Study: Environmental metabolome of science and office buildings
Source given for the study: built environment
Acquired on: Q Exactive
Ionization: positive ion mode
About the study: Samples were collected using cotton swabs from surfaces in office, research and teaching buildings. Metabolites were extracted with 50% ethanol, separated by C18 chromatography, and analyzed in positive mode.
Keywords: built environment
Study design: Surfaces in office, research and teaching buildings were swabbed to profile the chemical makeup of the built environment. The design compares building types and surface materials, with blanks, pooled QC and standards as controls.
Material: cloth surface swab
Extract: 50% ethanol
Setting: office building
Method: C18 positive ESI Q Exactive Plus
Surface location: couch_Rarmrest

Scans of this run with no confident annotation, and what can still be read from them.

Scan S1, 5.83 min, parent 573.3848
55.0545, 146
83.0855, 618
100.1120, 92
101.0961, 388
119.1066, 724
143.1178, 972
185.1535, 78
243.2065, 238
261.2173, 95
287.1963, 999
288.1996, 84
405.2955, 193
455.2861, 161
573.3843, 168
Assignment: The ion at 287.1963 would be the monomer if this is a proton-bound dimer. Fragments with one fitting formula: 143.1178 C7H15N2O+, 119.1066 C6H15O2+, 101.0961 C6H13O+, 100.1120 C6H14N+, 83.0855 C6H11+, 55.0545 C4H7+.

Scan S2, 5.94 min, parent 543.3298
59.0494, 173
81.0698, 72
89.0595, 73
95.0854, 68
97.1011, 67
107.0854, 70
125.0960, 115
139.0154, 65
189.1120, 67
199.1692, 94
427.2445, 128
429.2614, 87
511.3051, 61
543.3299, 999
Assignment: Ion formula probably C30H48NaO7+. Another ion of the same compound would help confirm this. (p = 0.67).
Fragment ions: 59.0494 C3H7O+ | 81.0698 C6H9+ | 95.0854 C7H11+ | 97.1011 C7H13+ | 107.0854 C8H11+ | 125.0960 C8H13O+ | 189.1120 C9H17O4+ | 199.1692 C12H23O2+ | 427.2445 C24H36NaO5+ | 429.2614 C24H38NaO5+ | 543.3299 C30H48NaO7+ precursor

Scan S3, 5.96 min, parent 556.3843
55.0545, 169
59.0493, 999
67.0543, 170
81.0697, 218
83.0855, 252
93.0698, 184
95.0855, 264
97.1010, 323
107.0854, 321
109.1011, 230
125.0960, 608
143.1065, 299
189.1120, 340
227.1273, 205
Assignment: C30H54NO8+; most likely C30H50O8 as [M+NH4]+. No structure assigned. Another ion of the same compound would help confirm this. (p = 0.80).
Fragment ions: 55.0545 C4H7+ | 59.0493 C3H7O+ | 67.0543 C5H7+ | 81.0697 C6H9+ | 83.0855 C6H11+ | 93.0698 C7H9+ | 95.0855 C7H11+ | 97.1010 C7H13+ | 107.0854 C8H11+ | 109.1011 C8H13+ | 125.0960 C8H13O+ | 143.1065 C8H15O2+ | 189.1120 C9H17O4+ | 227.1273 C12H19O4+

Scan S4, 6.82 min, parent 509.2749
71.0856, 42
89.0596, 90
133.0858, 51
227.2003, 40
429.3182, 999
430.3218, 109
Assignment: Tentatively C12-alkyl-5-ethoxy-sulfate, CCCCCCCCCCCCOCCOCCOCCOCCOCCOS(=O)(=O)O or a related isomer (C22H46O9S, [M+Na]+). Class: Organic sulfuric acids and derivatives. (p = 0.65).
Fragment ions: 71.0856 C5H11+ | 89.0596 C4H9O2+ | 133.0858 C6H13O3+ | 227.2003 C14H27O2+ | 429.3182 C22H46NaO6+
Structure candidates for C22H46O9S [M+Na]+, most likely first: C12-alkyl-5-ethoxy-sulfate, CCCCCCCCCCCCOCCOCCOCCOCCOCCOS(=O)(=O)O 65% | other 35%

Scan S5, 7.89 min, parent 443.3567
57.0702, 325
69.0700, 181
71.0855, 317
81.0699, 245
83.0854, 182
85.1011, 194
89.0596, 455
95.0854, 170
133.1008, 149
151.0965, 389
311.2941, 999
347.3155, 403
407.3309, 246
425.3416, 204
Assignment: Fragments with one fitting formula: 151.0965 C6H15O4+, 133.1008 C10H13+, 95.0854 C7H11+, 89.0596 C4H9O2+, 85.1011 C6H13+, 83.0854 C6H11+, 81.0699 C6H9+, 71.0855 C5H11+, 69.0700 C5H9+, 57.0702 C4H9+. Commonly read as 89.0596 (polyethylene glycol unit), though other structures fit.
